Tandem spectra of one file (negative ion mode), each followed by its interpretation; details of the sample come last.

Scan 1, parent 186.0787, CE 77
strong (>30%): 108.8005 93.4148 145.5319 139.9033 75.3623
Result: Tentative composition C9H8N5-. This scan alone may not settle the call. Some main peaks are unassigned, so the spectrum may be mixed. Observed at 1122 s.

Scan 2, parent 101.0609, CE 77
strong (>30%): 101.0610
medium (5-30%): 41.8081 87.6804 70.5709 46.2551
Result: Ion formula C5H9O2-; adduct and structure open. This scan alone may not settle the call. Observed at 1123 s.

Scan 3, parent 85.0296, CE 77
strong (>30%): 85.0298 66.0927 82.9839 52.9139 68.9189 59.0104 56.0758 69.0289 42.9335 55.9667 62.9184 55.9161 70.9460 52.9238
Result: Ion formula C4H5O2-; adduct and structure open. This scan alone may not settle the call. Some main peaks are unassigned, so the spectrum may be mixed. Observed at 1122 s.

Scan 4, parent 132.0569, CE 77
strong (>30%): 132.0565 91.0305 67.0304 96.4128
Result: C7H6N3-; most likely C7H7N3 as [M-H]-. No structure assigned. Observed at 1123 s.
Peak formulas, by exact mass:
- 67.0304 C3H3N2- loss of C4H3N
- 91.0305 C5H3N2- loss of C2H3N
- 132.0565 precursor
Candidates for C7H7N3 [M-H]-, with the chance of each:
- 1-(1H-pyrrol-2-yl)imidazole, c1c[nH]c(-n2ccnc2)c1, p=0.06
- imidazo[1,2-a]pyridin-5-amine, Nc1cccc2nccn12, p=0.06
- 3-(cyanomethyl)pentanedinitrile, N#CCC(CC#N)CC#N, p=0.06
- 2-(1H-pyrrol-2-yl)-1H-imidazole, c1c[nH]c(-c2ncc[nH]2)c1, p=0.05
- 1-(1H-pyrrol-3-yl)imidazole, c1cn(-c2cc[nH]c2)cn1, p=0.04
- something else, p=0.73

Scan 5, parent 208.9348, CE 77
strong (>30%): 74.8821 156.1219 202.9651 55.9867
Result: Likely inorganic or metal-containing ion. Observed at 1125 s.

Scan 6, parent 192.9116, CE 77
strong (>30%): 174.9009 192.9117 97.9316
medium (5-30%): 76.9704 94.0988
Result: Likely inorganic or metal-containing ion. This scan alone may not settle the call. Observed at 1124 s.

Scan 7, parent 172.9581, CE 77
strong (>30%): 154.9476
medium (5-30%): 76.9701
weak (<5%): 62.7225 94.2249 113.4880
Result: Tentative composition C2H5O5S2-. This scan alone may not settle the call. Observed at 1121 s.
Peak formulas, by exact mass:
- 76.9701 CHO2S- loss of CH4O3S
- 154.9476 C2H3O4S2- loss of H2O

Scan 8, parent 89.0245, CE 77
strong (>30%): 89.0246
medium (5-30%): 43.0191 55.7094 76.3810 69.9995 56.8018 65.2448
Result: Ion formula C3H5O3-; adduct and structure open. This scan alone may not settle the call. Observed at 1122 s.

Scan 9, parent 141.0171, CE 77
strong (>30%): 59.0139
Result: Tentative composition C4H6NaO4-. This ion alone may not settle the call. Observed at 1122 s.
Peak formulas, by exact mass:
- 59.0139 C2H3O2- loss of C2H3NaO2

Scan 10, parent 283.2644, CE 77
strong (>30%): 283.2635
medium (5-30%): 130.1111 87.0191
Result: Tentative composition C18H35O2-. This scan alone may not settle the call. Observed at 1124 s.

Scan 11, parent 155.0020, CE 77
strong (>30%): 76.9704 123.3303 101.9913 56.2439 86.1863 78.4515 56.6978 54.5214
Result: Tentative composition C3H7O5S-. This scan alone may not settle the call. Observed at 1123 s.

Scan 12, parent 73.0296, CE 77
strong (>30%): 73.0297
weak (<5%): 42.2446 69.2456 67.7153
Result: Ion formula C3H5O2-; adduct and structure open. This scan alone may not settle the call. Observed at 1124 s.

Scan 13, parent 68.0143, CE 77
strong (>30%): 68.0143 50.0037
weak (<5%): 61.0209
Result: C3H2NO-; most likely C3H3NO as [M-H]-. No structure assigned. Observed at 1124 s.
Peak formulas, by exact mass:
- 50.0037 C3N- loss of H2O
- 68.0143 precursor

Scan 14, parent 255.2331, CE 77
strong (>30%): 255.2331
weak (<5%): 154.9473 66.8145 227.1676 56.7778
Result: Ion formula C16H31O2-; adduct and structure open. This scan alone may not settle the call. Observed at 1125 s.

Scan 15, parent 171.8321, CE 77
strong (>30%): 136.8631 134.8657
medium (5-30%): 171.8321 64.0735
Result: Likely inorganic or metal-containing ion. This scan alone may not settle the call. Observed at 1121 s.

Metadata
Sample origin: Escherichia coli
MS platform: Thermo Orbitrap Exploris 240
Preparation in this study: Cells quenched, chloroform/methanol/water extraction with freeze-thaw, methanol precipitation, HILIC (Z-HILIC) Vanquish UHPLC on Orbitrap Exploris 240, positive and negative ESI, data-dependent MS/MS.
Strain: clinical isolate
Material: bacterial cell pellet
Time: 4 h
Dose: 4x MIC
Study: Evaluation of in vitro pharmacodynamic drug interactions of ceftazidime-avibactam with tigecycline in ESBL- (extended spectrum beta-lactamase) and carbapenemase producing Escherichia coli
